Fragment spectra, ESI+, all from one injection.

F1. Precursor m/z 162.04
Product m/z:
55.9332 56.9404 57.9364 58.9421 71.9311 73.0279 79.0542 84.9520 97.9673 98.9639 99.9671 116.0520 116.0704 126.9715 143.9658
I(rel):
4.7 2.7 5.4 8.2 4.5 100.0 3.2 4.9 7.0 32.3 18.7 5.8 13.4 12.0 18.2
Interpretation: Low-mass fragments fit 73.0279 C3H5O2+. Retention time: 0.4 min.

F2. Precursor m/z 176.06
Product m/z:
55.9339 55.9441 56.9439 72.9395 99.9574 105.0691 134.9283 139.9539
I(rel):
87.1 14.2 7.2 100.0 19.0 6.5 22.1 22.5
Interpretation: Likely inorganic or metal-containing ion. Retention time: 0.4 min.

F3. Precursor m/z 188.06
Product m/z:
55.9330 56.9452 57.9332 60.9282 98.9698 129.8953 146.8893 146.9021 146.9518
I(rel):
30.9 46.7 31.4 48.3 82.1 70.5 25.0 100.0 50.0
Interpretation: Likely inorganic or metal-containing ion. This scan alone may not settle the call. Retention time: 0.4 min.

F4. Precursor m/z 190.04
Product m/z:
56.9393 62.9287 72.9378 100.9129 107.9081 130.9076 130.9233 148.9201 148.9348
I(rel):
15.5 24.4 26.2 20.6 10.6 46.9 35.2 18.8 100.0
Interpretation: Likely inorganic or metal-containing ion. Retention time: 0.4 min.

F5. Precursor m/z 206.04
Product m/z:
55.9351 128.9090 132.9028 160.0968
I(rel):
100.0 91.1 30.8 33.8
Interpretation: Likely inorganic or metal-containing ion. This scan alone may not settle the call. Retention time: 0.4 min.

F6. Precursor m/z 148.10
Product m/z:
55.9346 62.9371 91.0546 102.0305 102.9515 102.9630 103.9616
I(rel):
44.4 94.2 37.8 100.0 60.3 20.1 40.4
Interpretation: Likely inorganic or metal-containing ion. This scan alone may not settle the call. Retention time: 0.4 min.

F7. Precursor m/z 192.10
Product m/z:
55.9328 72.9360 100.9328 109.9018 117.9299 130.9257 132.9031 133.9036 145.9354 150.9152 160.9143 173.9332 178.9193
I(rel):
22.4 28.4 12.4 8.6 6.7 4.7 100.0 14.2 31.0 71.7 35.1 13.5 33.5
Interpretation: Likely inorganic or metal-containing ion. Retention time: 0.4 min.

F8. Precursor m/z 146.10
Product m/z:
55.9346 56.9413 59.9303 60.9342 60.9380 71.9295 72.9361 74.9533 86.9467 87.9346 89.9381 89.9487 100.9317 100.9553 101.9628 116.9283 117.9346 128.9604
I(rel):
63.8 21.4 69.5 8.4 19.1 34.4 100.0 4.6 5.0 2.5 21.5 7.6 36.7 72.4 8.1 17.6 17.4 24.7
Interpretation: Likely inorganic or metal-containing ion. Retention time: 0.5 min.

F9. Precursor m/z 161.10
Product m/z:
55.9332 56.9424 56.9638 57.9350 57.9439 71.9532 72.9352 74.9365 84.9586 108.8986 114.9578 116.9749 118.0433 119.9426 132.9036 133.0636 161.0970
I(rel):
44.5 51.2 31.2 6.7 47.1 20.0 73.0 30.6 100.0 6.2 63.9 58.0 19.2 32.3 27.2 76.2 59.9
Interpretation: Likely inorganic or metal-containing ion. Retention time: 0.5 min.

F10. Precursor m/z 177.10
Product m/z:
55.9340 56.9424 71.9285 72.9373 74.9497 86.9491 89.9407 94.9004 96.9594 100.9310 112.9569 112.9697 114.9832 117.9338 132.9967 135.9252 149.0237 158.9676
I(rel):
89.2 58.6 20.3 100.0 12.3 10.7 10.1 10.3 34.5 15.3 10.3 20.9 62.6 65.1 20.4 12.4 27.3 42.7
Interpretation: Likely inorganic or metal-containing ion. Retention time: 0.5 min.

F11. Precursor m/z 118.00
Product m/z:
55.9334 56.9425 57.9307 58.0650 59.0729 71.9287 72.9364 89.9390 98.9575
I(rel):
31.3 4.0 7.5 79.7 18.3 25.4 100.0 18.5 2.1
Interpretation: Likely inorganic or metal-containing ion. Retention time: 0.5 min.

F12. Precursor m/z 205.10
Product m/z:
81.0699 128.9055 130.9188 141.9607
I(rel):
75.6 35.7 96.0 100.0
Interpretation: Likely inorganic or metal-containing ion. This scan alone may not settle the call. Retention time: 0.5 min.

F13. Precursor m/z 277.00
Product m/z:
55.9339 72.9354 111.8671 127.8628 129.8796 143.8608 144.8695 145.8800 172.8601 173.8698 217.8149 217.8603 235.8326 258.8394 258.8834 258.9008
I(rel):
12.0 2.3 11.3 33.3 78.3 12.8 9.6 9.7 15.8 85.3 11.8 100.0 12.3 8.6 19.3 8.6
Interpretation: Likely inorganic or metal-containing ion. Retention time: 0.5 min.

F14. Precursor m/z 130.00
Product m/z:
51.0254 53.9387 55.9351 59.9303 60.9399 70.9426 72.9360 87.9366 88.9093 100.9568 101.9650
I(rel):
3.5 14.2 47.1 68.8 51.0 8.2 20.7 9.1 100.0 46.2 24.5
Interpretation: Likely inorganic or metal-containing ion. Retention time: 0.5 min.

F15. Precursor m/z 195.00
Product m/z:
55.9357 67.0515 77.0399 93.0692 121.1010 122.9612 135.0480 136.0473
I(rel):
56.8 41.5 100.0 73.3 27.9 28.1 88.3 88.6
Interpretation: Likely inorganic or metal-containing ion. This scan alone may not settle the call. Retention time: 0.5 min.

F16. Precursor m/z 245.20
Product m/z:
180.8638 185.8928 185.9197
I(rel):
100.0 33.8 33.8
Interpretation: Likely inorganic or metal-containing ion. This scan alone may not settle the call. Retention time: 0.5 min.

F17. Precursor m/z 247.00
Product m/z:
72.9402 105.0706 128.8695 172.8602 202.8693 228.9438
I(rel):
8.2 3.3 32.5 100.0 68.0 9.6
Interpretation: Likely inorganic or metal-containing ion. Retention time: 0.5 min.

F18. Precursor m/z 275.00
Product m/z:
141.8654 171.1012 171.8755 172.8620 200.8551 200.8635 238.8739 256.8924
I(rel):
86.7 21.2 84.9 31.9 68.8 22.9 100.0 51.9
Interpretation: Likely inorganic or metal-containing ion. This scan alone may not settle the call. Retention time: 0.5 min.

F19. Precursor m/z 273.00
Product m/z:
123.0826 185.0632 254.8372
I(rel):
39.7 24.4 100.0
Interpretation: Likely inorganic or metal-containing ion. This scan alone may not settle the call. Retention time: 0.5 min.

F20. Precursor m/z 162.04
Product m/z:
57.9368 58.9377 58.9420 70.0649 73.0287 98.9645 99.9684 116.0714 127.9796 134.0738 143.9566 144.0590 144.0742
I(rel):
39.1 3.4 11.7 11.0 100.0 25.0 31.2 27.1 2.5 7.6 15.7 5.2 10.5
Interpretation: Low-mass fragments fit 73.0287 C3H5O2+. Retention time: 0.5 min.

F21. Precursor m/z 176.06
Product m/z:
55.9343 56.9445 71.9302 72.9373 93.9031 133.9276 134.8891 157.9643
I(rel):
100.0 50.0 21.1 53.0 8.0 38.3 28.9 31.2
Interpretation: Likely inorganic or metal-containing ion. Retention time: 0.5 min.

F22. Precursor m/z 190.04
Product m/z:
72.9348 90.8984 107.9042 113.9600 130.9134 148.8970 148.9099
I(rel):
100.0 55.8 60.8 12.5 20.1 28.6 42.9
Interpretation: Likely inorganic or metal-containing ion. This scan alone may not settle the call. Retention time: 0.5 min.

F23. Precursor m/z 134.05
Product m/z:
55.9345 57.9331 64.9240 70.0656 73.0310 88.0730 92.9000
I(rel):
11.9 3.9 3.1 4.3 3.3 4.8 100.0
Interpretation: Likely inorganic or metal-containing ion. This scan alone may not settle the call. Retention time: 0.5 min.

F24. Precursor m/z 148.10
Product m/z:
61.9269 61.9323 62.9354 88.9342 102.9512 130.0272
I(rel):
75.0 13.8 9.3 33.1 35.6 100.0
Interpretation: Likely inorganic or metal-containing ion. Retention time: 0.5 min.

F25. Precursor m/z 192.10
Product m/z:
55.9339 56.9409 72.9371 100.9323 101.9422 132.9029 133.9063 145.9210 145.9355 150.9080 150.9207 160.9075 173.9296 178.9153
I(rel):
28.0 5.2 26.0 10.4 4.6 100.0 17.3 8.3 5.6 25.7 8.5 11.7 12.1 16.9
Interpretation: Likely inorganic or metal-containing ion. Retention time: 0.5 min.

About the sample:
Organism: Mus musculus
MS platform: ABI Sciex 5600 TripleTOF
This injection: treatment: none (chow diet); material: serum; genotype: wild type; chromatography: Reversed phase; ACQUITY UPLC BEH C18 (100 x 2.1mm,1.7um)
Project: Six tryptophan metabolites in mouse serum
